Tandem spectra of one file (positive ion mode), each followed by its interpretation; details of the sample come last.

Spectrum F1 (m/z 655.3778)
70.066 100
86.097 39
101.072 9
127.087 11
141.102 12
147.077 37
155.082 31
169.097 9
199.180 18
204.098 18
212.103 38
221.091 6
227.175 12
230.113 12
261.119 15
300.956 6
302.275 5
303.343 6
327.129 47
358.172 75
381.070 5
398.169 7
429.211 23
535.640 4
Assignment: Small ions: 147.077 C5H11N2O3+, 86.097 C5H12N+, 70.066 C4H8N+. Possible markers: 86.097 (leucine or isoleucine immonium), 70.066 (proline immonium). RT 3.4 min.

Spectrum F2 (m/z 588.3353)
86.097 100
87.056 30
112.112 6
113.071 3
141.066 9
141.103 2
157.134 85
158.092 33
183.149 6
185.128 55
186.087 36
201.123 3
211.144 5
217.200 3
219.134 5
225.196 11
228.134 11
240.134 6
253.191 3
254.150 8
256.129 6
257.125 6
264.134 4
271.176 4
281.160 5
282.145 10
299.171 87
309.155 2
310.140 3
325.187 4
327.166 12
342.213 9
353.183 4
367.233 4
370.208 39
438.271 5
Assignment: Small ions: 158.092 C6H12N3O2+, 157.134 C8H17N2O+, 86.097 C5H12N+. Possible markers: 86.097 (leucine or isoleucine immonium). RT 3.4 min.

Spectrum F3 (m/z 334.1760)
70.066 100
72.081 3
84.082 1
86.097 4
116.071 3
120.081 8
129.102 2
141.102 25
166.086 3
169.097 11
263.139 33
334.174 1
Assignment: Fragments: 263.139 C14H19N2O3+, 169.097 C8H13N2O2+, 141.102 C7H13N2O+, 120.081 C8H10N+, 70.066 C4H8N+. [M+H]+ of C17H23N3O4; probably Ala-Pro-Phe, CC(N)C(=O)N1CCCC1C(=O)NC(Cc1ccccc1)C(=O)O or a near isomer. RT 3.4 min.
Candidates for C17H23N3O4 [M+H]+, with the chance of each: Ala-Pro-Phe, CC(N)C(=O)N1CCCC1C(=O)NC(Cc1ccccc1)C(=O)O (75%); something else (25%)

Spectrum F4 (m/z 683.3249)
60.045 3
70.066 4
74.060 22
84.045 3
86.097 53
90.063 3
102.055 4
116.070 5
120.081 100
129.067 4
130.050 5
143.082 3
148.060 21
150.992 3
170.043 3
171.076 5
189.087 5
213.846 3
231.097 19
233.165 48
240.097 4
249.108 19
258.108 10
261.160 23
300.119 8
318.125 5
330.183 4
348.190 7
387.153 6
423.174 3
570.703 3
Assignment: Small ions: 120.081 C8H10N+, 86.097 C5H12N+, 74.060 C3H8NO+. Possible markers: 120.081 (phenylalanine immonium), 86.097 (leucine or isoleucine immonium). RT 3.5 min.

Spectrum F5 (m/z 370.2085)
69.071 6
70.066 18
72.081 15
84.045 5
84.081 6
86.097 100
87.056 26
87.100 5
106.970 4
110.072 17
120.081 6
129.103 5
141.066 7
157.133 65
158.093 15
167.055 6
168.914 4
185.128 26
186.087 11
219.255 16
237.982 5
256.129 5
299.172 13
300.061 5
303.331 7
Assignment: Assigned ions: 185.128 C9H17N2O2+, 157.133 C8H17N2O+, 110.072 C5H8N3+, 87.056 C3H7N2O+, 86.097 C5H12N+, 70.066 C4H8N+. Tentative composition C16H28N5O5+. RT 3.5 min.

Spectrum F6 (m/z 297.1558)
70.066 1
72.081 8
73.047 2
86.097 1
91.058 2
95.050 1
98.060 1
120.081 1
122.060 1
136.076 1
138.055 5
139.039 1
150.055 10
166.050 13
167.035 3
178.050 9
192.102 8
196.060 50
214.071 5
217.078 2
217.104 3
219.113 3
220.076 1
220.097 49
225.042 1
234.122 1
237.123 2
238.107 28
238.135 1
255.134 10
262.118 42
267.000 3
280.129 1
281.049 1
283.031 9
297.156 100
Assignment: Losses from the precursor: H2O + NH3 to 262.118. Small ions: 138.055 C7H8NO2+, 72.081 C4H10N+. Ranked ion formulas (unconfirmed): C13H21N4O4+ (score 0.79, explains 54%). The first would be C13H20N4O4 as [M+H]+. RT 3.5 min.

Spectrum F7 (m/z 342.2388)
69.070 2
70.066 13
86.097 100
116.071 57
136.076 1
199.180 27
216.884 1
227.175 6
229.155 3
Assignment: Main product ions: 199.180 C11H23N2O+, 116.071 C5H10NO2+, 86.097 C5H12N+. Tentatively Ile-Ile-Pro, CCC(C)C(N)C(=O)NC(C(=O)N1CCCC1C(=O)O)C(C)CC or a related isomer (C17H31N3O4, [M+H]+). RT 3.5 min.
Candidates for C17H31N3O4 [M+H]+, with the chance of each: Ile-Ile-Pro, CCC(C)C(N)C(=O)NC(C(=O)N1CCCC1C(=O)O)C(C)CC (25%); Ile-Leu-Pro, CCC(C)C(N)C(=O)NC(CC(C)C)C(=O)N1CCCC1C(=O)O (8%); Leu-Ile-Pro, CCC(C)C(NC(=O)C(N)CC(C)C)C(=O)N1CCCC1C(=O)O (5%); Leu-Leu-Pro, CC(C)CC(N)C(=O)NC(CC(C)C)C(=O)N1CCCC1C(=O)O (5%); something else (57%)

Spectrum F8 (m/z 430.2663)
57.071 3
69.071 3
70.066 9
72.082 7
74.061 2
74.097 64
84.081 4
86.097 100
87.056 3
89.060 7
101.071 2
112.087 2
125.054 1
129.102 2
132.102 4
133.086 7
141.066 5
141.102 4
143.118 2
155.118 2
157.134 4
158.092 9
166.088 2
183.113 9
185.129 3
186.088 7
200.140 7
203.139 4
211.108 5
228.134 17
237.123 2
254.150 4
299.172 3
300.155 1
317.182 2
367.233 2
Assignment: Tentative composition C19H36N5O6+. Another ion of the same compound would help confirm this. RT 3.6 min.

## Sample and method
Organism: Leptolyngbya boryana PCC 6306
Instrument: Q Exactive HF
Study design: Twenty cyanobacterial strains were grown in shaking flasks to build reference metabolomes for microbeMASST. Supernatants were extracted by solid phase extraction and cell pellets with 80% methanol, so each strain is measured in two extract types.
Run details: extract: solid phase extraction; setting: shaking flask culture; material: culture supernatant
Dataset: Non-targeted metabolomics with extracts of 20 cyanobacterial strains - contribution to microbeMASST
Tags: Cyanobacteria, Non-targeted metabolomics
